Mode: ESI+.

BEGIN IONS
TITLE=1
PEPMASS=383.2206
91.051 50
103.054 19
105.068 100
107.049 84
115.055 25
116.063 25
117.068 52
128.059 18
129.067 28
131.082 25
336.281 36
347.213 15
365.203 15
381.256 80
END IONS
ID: Tentative composition C24H31O4+. RT = 18.1 min

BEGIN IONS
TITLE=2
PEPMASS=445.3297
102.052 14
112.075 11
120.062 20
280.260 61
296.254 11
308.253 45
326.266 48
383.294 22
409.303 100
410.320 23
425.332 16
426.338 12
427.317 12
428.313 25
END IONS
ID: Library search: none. No formula scored well. Neutral losses: H2O to 427.317, 2 H2O to 409.303. RT = 18.3 min

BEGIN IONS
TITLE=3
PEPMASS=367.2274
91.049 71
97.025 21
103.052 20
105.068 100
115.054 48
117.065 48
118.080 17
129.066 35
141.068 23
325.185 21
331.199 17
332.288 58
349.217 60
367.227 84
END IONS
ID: Tentative composition C24H31O3+. Some main peaks are unassigned, so the spectrum may be mixed. RT = 18.3 min

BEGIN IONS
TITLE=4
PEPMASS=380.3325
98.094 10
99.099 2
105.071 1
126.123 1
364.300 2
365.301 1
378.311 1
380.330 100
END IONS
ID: Composition C27H42N+; not identified further. This scan alone may not settle the call. RT = 18.4 min

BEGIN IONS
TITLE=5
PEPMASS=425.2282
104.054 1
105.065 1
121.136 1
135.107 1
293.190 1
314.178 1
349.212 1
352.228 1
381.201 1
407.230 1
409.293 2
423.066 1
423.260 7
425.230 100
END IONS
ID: Composition C24H34NaO5+; not identified further. Another ion of the same compound would help confirm this. RT = 18.6 min

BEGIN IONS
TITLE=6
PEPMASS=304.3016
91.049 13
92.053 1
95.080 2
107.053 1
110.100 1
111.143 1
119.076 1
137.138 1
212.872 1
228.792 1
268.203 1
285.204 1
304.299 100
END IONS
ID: Tentative composition C21H38N+. This scan alone may not settle the call. RT = 18.6 min

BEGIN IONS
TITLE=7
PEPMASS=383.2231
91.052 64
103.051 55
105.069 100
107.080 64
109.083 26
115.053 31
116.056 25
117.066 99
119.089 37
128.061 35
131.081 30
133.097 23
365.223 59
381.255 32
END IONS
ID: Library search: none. No formula scored well. RT = 19.4 min

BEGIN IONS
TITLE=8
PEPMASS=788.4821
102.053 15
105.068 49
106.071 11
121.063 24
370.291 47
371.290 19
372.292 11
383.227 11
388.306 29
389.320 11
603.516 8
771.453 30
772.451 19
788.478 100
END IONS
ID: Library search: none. No formula scored well. Neutral losses: NH3 to 771.453. Small ions: 102.053 C4H8NO2+. RT = 19.6 min

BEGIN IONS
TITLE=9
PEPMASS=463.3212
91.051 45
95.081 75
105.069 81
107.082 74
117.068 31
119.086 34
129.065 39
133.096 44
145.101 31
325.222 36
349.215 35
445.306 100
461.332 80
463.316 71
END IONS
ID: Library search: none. No formula scored well. Neutral losses: H2O to 445.306. RT = 20.0 min

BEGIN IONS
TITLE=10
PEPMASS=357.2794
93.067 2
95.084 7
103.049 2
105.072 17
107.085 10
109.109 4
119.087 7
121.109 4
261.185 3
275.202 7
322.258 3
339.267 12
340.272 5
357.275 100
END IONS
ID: Tentative composition C24H37O2+. Estimated probability 0.58. RT = 20.4 min.
Fragment ions: m/z 357.275 C24H37O2+ precursor | m/z 339.267 C24H35O+ (H2O lost) | m/z 275.202 C18H27O2+ (C6H10 lost) | m/z 261.185 C17H25O2+ (C7H12 lost) | m/z 107.085 C8H11+ | m/z 95.084 C7H11+

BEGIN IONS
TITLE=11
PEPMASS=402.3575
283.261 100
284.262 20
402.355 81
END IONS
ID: [M]+ of C23H48NO4; a weak lead is 2-hexadecanoyloxyethyl-bis(2-hydroxyethyl)-methylazanium, CCCCCCCCCCCCCCCC(=O)OCC[N+](C)(CCO)CCO or something close to it. This scan alone may not settle the call. Estimated probability 0.64. RT = 20.5 min.
Fragment ions: m/z 402.355 C23H48NO4+ precursor | m/z 283.261 C18H35O2+
Candidates, with the chance of each: 2-hexadecanoyloxyethyl-bis(2-hydroxyethyl)-methylazanium, CCCCCCCCCCCCCCCC(=O)OCC[N+](C)(CCO)CCO as [M]+, p=0.64 | 2-[2-[2-(methylamino)ethoxy]ethoxy]ethyl hexadecanoate, CCCCCCCCCCCCCCCC(=O)OCCOCCOCCNC as [M+H]+, p=0.03 | none of these, p=0.33

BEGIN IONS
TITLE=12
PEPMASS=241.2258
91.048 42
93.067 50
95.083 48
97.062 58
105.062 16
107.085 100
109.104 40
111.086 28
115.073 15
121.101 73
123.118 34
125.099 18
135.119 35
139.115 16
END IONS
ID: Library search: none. No formula scored well. RT = 20.6 min

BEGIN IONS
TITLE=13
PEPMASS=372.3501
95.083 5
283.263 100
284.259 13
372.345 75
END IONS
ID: Tentative composition C22H46NO3+. This scan alone may not settle the call. Estimated probability 0.71. RT = 21.0 min.
Fragment ions: m/z 372.345 C22H46NO3+ precursor | m/z 284.259 C17H34NO2+ (C5H12O lost) | m/z 283.263 C18H35O2+ (C4H11NO lost)

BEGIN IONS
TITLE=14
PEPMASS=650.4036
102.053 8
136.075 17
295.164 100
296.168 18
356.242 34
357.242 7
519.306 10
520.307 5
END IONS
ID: [M+H]+ of C34H55N3O9; a weak lead is CCCCCCCCCCCCCCCC(=O)NC(Cc1ccc(O)cc1)C(=O)NC(CCC(=O)O)C(=O)NC(C(=O)O)C(C)O or something close to it. Class: Polypeptides. Estimated probability 0.51. RT = 21.0 min.
Fragment ions: m/z 357.242 C23H33O3+ | m/z 356.242 C19H34NO5+ | m/z 295.164 C15H23N2O4+ | m/z 136.075 C8H10NO+ | m/z 102.053 C4H8NO2+

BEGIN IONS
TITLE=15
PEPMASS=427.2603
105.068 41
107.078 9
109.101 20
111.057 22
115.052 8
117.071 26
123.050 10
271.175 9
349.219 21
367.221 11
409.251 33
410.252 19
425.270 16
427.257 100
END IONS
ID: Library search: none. No formula scored well. Neutral losses: H2O to 409.251. Small ions: 109.101 C8H13+. RT = 21.2 min

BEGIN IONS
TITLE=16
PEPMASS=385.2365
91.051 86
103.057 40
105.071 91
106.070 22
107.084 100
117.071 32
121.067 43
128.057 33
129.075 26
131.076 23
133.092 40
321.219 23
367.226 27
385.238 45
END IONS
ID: Tentative composition C24H33O4+. Some main peaks are unassigned, so the spectrum may be mixed. RT = 21.4 min

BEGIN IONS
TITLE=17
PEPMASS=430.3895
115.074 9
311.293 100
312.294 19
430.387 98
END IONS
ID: [M]+ of C25H52NO4; a weak lead is bis(2-hydroxyethyl)-methyl-(2-octadecanoyloxyethyl)azanium, CCCCCCCCCCCCCCCCCC(=O)OCC[N+](C)(CCO)CCO or something close to it. Estimated probability 0.61. RT = 22.6 min.
Fragment ions: m/z 430.387 C25H52NO4+ precursor | m/z 311.293 C20H39O2+ | m/z 115.074 C6H11O2+
Candidates, with the chance of each: bis(2-hydroxyethyl)-methyl-(2-octadecanoyloxyethyl)azanium, CCCCCCCCCCCCCCCCCC(=O)OCC[N+](C)(CCO)CCO as [M]+, p=0.61 | 2-(2-prop-2-enoxyethoxy)ethyl octadecanoate, C=CCOCCOCCOC(=O)CCCCCCCCCCCCCCCCC as [M+NH4]+, p=0.04 | 2-[2-[2-(methylamino)ethoxy]ethoxy]ethyl octadecanoate, CCCCCCCCCCCCCCCCCC(=O)OCCOCCOCCNC as [M+H]+, p=0.03 | none of these, p=0.32

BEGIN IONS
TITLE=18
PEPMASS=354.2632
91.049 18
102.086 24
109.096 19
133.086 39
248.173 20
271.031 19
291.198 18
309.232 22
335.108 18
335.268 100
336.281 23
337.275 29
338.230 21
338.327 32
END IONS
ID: Tentative composition C20H36NO4+. Some main peaks are unassigned, so the spectrum may be mixed. RT = 22.7 min

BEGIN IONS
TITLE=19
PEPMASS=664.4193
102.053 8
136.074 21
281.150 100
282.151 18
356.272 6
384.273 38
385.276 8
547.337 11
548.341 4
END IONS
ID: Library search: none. Formula candidates: C40H58NO7+ (92% of fragment height). Assuming C40H58NO7+: peaks explained: 547.337 C35H47O5+, 384.273 C21H38NO5+, 281.150 C19H21O2+, 136.074 C8H10NO+, 102.053 C4H8NO2+. RT = 23.0 min

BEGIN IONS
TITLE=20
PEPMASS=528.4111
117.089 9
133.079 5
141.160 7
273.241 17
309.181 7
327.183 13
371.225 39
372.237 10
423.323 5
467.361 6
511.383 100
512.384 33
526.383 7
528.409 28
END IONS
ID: Ion C26H58NO9+, likely [M+NH4]+ of C26H54O9; structure open. This scan alone may not settle the call. Estimated probability 0.93. RT = 23.5 min.
Fragment ions: m/z 528.409 C26H58NO9+ precursor | m/z 511.383 C26H55O9+ (NH3 lost) | m/z 371.225 C16H35O9+ | m/z 273.241 C16H33O3+ | m/z 117.089 C6H13O2+
Candidates for C26H54O9 [M+NH4]+, with the chance of each: CCCCCCCCCCOCCOCCOCCOCCOCCOCCOCCOCCO, p=0.43 | CC(C)CCCCCCCOCCOCCOCCOCCOCCOCCOCCOCCO, p=0.04 | CCCCCC(CCC)COCCOCCOCCOCCOCCOCCOCCOCCO, p=0.04 | none of these, p=0.49

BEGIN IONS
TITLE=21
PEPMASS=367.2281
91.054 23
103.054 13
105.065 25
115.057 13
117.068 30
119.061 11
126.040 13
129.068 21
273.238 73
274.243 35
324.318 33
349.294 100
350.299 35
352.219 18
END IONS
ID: Tentative composition C24H31O3+. This scan alone may not settle the call. Some main peaks are unassigned, so the spectrum may be mixed. RT = 23.5 min

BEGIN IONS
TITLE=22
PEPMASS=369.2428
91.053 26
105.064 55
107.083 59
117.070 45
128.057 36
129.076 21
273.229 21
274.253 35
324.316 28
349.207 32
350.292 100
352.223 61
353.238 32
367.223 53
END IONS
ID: Tentative composition C24H33O3+. Possibly formed in the source. Some main peaks are unassigned, so the spectrum may be mixed. RT = 23.6 min

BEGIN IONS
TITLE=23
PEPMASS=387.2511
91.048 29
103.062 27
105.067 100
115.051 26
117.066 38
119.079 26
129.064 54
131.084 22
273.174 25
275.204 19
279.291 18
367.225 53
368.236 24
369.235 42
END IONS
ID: Tentative composition C24H35O4+. Another ion of the same compound would help confirm this. Some main peaks are unassigned, so the spectrum may be mixed. RT = 23.7 min

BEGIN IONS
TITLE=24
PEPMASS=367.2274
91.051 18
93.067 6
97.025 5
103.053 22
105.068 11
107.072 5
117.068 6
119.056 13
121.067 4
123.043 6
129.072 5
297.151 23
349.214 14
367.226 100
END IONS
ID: Tentative composition C24H31O3+. RT = 23.8 min

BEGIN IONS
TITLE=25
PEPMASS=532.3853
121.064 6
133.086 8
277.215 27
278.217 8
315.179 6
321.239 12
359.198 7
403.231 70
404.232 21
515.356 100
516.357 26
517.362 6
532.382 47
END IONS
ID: [M+NH4]+ of C28H50O8; best candidate, uncertain: CC(C)(C)CC(C)(C)c1ccc(OCCOCCOCCOCCOCCOCCOCCO)cc1. Class: Benzene and substituted derivatives. Estimated probability 0.63. RT = 23.9 min.
Fragment ions: m/z 532.382 C28H54NO8+ precursor | m/z 515.356 C28H51O8+ (NH3 lost) | m/z 403.231 C20H35O8+ | m/z 315.179 C16H27O6+ | m/z 277.215 C18H29O2+ | m/z 121.064 C8H9O+
Candidates for C28H50O8 [M+NH4]+, with the chance of each: CC(C)(C)CC(C)(C)c1ccc(OCCOCCOCCOCCOCCOCCOCCO)cc1, p=0.63 | CCCCCC(C)(C)c1ccc(OCCOCCOCCOCCOCCOCCOCCO)cc1, p=0.03 | none of these, p=0.34

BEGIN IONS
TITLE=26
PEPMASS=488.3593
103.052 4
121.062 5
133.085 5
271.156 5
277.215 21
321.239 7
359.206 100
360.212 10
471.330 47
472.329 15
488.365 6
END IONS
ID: [M+NH4]+ of C26H46O7, probably CC(C)(C)CC(C)(C)c1ccc(OCCOCCOCCOCCOCCOCCO)cc1. Class: Benzene and substituted derivatives. Estimated probability 0.72. RT = 23.9 min.
Fragment ions: m/z 472.329 C25H46NO7+ (CH4 lost) | m/z 471.330 C26H47O7+ (NH3 lost) | m/z 359.206 C18H31O7+ (piece *c1ccc(OCCOCCOCCOCCOCCOCCO)cc1) | m/z 271.156 C14H23O5+ | m/z 103.052 C8H7+
Candidates for C26H46O7 [M+NH4]+, with the chance of each: CC(C)(C)CC(C)(C)c1ccc(OCCOCCOCCOCCOCCOCCO)cc1, p=0.72 | none of these, p=0.28

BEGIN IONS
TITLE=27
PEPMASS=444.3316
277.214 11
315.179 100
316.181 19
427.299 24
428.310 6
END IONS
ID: [M+NH4]+ of C24H42O6, probably CC(C)(C)CC(C)(C)c1ccc(OCCOCCOCCOCCOCCO)cc1. Estimated probability 0.73. RT = 24.0 min.
Fragment ions: m/z 427.299 C24H43O6+ (NH3 lost) | m/z 315.179 C16H27O6+ (piece *c1ccc(OCCOCCOCCOCCOCCO)cc1)
Candidates for C24H42O6 [M+NH4]+, with the chance of each: CC(C)(C)CC(C)(C)c1ccc(OCCOCCOCCOCCOCCO)cc1, p=0.73 | none of these, p=0.27

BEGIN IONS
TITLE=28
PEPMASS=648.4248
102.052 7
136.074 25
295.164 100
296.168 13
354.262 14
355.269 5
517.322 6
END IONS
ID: [M+H]+ of C35H57N3O8; a weak lead is CCCCCCCCCCCCCCCC(=O)NC(Cc1ccc(O)cc1)C(=O)NC(CC(=O)O)C(=O)NC(CC(C)C)C(=O)O or something close to it. Class: Polypeptides. Estimated probability 0.51. RT = 24.4 min.
Fragment ions: m/z 517.322 C29H45N2O6+ | m/z 295.164 C15H23N2O4+ | m/z 136.074 C8H10NO+

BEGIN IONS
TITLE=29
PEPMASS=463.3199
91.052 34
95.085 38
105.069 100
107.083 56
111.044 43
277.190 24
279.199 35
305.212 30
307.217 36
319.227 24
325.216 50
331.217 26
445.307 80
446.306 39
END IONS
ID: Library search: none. Formula candidates: C23H47N2O5S+ (95% of fragment height). Neutral losses: H2O to 445.307. RT = 24.5 min

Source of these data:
Organism: Bacillus velezensis
Mass spectrometer: micrOTOF-Q II
Preparation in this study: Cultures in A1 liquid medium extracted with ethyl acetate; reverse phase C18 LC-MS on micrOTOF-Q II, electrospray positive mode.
Extract: ethyl acetate
Method: C18 reverse phase, ESI positive, micrOTOF-Q II
Medium: A1 liquid medium
Insecticidal activity class: C
Material: bacterial culture extract
Data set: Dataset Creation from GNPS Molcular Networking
